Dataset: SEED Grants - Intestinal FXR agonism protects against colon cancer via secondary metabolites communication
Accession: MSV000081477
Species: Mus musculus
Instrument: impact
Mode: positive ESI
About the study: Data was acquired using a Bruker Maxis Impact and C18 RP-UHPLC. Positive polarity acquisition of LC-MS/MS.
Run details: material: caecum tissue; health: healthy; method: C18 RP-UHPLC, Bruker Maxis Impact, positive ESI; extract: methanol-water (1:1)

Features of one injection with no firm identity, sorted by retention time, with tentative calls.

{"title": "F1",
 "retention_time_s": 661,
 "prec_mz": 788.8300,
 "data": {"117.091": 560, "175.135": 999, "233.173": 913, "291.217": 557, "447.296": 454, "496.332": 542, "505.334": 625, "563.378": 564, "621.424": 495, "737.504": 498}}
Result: Small ions: 117.091 C6H13O2+. No formula scored well. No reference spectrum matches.

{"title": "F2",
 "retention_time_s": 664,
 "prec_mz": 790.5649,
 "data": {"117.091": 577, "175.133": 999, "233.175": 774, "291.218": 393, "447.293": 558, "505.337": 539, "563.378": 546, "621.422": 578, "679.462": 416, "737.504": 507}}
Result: Small ions: 117.091 C6H13O2+. No formula scored well. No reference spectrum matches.

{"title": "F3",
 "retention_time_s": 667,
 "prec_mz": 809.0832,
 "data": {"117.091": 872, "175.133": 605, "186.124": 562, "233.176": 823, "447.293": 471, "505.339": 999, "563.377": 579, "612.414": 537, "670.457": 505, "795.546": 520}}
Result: Small ions: 117.091 C6H13O2+. No formula scored well. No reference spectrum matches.

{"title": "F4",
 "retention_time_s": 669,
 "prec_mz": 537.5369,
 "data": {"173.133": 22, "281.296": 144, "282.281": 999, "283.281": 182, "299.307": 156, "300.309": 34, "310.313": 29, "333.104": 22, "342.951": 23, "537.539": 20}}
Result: Tentative composition C34H69N2O2+. This scan alone may not settle the call.

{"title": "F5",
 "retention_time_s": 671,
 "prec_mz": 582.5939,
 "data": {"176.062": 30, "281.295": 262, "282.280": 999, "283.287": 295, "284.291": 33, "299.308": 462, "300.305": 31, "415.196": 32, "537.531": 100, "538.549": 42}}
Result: Tentative composition C36H76N3O2+. This scan alone may not settle the call.

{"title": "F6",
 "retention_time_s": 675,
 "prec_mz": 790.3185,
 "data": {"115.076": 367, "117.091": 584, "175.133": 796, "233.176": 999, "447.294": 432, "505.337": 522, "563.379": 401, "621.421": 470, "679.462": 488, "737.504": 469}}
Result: Small ions: 117.091 C6H13O2+. No formula scored well. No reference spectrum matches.

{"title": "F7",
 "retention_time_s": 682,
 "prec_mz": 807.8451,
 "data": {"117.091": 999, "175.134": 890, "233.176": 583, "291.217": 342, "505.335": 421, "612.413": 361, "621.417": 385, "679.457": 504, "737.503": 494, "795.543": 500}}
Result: Small ions: 117.091 C6H13O2+. No formula scored well. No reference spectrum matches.

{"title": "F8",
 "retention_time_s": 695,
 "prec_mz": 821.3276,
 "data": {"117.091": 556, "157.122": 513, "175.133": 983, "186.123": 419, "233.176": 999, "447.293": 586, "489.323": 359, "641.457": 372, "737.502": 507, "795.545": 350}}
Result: Small ions: 157.122 C9H17O2+, 117.091 C6H13O2+. No formula scored well. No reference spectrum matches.
